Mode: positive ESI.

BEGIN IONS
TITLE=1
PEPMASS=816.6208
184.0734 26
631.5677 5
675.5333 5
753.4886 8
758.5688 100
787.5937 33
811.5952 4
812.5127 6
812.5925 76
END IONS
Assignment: Best ion formula, uncertain: C44H87N3O8P+. This ion alone may not settle the call. RT = 6.4 min.
Assigned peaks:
- 787.5937 = C43H84N2O8P+
- 758.5688 = C42H81NO8P+
- 675.5333 = C38H76O7P+

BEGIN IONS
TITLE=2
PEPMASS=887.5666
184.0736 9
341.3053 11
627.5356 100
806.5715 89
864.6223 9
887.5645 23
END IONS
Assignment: Likely formula C47H83O13P ([M+H]+, ion C47H84O13P+). Likely class: Glycerophospholipids. A better scan would help confirm this. RT = 5.9 min.
Assigned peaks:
- 887.5645 = C47H84O13P+ (precursor)
- 627.5356 = C41H71O4+
- 341.3053 = C21H41O3+

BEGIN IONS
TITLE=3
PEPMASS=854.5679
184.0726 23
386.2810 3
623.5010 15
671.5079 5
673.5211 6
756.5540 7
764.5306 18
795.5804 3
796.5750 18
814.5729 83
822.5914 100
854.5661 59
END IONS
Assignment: Best ion formula, uncertain: C50H81NO8P+. A better scan would help confirm this. RT = 6.0 min

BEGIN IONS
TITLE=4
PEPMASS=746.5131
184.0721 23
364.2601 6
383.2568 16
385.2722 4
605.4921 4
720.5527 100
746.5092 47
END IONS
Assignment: Best ion formula, uncertain: C43H73NO7P+. RT = 6.2 min

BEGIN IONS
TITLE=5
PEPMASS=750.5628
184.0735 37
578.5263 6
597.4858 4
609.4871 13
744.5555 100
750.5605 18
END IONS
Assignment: Best ion formula, uncertain: C40H81NO9P+. Much of the strong signal is not assigned to this ion. RT = 5.9 min

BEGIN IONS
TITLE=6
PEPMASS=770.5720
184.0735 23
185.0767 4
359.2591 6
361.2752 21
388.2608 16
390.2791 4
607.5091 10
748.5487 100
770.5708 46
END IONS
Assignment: Best ion formula, uncertain: C43H81NO8P+. A better scan would help confirm this. RT = 6.4 min

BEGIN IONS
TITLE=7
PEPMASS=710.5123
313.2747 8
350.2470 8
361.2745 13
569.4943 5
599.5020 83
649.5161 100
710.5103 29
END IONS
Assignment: Likely formula C40H72NO7P ([M+H]+, ion C40H73NO7P+). A better scan would help confirm this. RT = 6.4 min.
Assigned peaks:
- 710.5103 = C40H73NO7P+ (precursor)
- 649.5161 = C39H72NO4P+•
- 599.5020 = C39H67O4+
- 569.4943 = C38H65O3+
- 361.2745 = C23H37O3+
- 313.2747 = C19H37O3+

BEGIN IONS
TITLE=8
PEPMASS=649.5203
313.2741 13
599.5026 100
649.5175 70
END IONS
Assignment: Best ion formula, uncertain: C43H69O4+. A better scan would help confirm this. RT = 6.4 min.
Assigned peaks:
- 649.5175 = C43H69O4+ (precursor)
- 599.5026 = C39H67O4+
- 313.2741 = C19H37O3+

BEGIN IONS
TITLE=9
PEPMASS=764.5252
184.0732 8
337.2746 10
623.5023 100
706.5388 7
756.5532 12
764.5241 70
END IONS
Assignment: Composition C43H75NO8P+; not identified further. RT = 6.0 min

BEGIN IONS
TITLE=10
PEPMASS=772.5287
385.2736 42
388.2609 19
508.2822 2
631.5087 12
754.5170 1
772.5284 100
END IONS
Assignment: Likely the lipid PE O-40:9 (C45H74NO7P, [M+H]+). RT = 6.2 min.
Assigned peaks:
- 772.5284 = C45H75NO7P+ (precursor)
- 631.5087 = C43H67O3+
- 508.2822 = C27H43NO6P+
- 388.2609 = C20H39NO4P+

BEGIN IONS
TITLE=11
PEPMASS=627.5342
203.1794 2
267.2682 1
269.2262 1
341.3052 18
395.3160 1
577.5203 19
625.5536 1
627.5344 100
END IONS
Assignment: Likely formula C41H72O5 ([M+H-H2O]+, ion C41H71O4+). RT = 5.8 min.
Assigned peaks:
- 627.5344 = C41H71O4+ (precursor)
- 577.5203 = C37H69O4+
- 395.3160 = C24H43O4+
- 341.3052 = C21H41O3+
- 269.2262 = C20H29+
- 267.2682 = C18H35O+
- 203.1794 = C15H23+

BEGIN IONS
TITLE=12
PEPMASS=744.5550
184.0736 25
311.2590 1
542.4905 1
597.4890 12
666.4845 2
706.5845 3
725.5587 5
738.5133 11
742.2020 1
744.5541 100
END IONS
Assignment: Best ion formula, uncertain: C41H79NO8P+. RT = 5.9 min.
Assigned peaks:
- 744.5541 = C41H79NO8P+ (precursor)
- 666.4845 = C38H69NO6P+
- 597.4890 = C39H65O4+
- 311.2590 = C19H35O3+

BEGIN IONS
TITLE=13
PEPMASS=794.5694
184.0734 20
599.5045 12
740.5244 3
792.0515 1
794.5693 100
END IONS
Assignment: Best ion formula, uncertain: C45H81NO8P+. RT = 6.1 min.
Assigned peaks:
- 794.5693 = C45H81NO8P+ (precursor)
- 740.5244 = C41H75NO8P+
- 599.5045 = C39H67O4+

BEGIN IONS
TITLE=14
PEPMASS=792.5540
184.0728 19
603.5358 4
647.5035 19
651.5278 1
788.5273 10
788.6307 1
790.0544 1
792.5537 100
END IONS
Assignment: Best ion formula, uncertain: C45H79NO8P+. RT = 5.8 min.
Assigned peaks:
- 792.5537 = C45H79NO8P+ (precursor)
- 603.5358 = C39H71O4+

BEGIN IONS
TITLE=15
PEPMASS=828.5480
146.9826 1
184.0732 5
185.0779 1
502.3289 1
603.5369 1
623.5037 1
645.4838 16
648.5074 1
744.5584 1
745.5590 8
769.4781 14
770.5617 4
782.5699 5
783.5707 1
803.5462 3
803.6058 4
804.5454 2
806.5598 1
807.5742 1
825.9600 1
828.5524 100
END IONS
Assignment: Likely formula C46H80NO8P ([M+Na]+, ion C46H80NNaO8P+). RT = 5.9 min.
Assigned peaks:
- 828.5524 = C46H80NNaO8P+ (precursor)
- 770.5617 = C45H80NaO6P+•
- 769.4781 = C43H71NaO8P+
- 603.5369 = C39H71O4+
- 146.9826 = C2H5NaO4P+

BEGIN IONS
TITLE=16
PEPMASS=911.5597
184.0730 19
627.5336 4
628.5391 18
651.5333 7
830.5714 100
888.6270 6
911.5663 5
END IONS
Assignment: Best ion formula, uncertain: C49H84O13P+. A better scan would help confirm this. RT = 5.8 min

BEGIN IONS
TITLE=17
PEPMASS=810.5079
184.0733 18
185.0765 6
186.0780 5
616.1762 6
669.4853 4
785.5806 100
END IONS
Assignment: Best ion formula, uncertain: C45H74NNaO8P+. This ion alone may not settle the call. Much of the strong signal is not assigned to this ion. RT = 5.9 min

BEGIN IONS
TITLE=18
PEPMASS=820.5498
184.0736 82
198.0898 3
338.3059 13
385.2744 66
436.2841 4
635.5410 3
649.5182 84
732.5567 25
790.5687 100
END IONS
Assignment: Best ion formula, uncertain: C46H79NO9P+. Likely class: Glycerophospholipids. RT = 6.1 min.
Assigned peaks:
- 385.2744 = C25H37O3+
- 338.3059 = C21H40NO2+

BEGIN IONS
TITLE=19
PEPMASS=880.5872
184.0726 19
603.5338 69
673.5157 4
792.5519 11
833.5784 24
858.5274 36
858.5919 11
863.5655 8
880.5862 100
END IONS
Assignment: Best ion formula, uncertain: C45H87NO13P+. A better scan would help confirm this. RT = 5.8 min.
Assigned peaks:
- 880.5862 = C45H87NO13P+ (precursor)
- 863.5655 = C45H84O13P+
- 833.5784 = C44H84NO11P+•
- 673.5157 = C38H74O7P+
- 603.5338 = C39H71O4+

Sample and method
Organism: Rattus norvegicus
Preparation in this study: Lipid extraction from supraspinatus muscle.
Study design: Rats received bilateral rotator cuff tears of the supraspinatus muscle. Muscle lipidomes were profiled at 0, 10, 30 and 60 days after surgery to follow changes over time.
Setting: left shoulder
Material: supraspinatus muscle
Time: 30 days after surgery
Health: rotator cuff tear
Data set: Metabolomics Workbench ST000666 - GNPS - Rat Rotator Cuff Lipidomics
